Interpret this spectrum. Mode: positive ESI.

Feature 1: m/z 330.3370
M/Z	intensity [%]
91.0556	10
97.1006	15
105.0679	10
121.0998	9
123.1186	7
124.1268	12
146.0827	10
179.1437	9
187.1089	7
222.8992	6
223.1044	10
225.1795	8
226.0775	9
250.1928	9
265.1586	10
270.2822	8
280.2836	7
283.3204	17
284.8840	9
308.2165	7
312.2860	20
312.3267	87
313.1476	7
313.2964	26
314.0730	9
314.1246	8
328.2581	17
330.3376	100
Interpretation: Tentative composition C20H44NO2+. Retention 483 s.

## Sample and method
Source: Mus musculus
Instrument: Bruker impact HD (Q-TOF)
Preparation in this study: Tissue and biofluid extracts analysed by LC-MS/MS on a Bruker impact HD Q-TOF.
Time: embryonic day 17.5
Project: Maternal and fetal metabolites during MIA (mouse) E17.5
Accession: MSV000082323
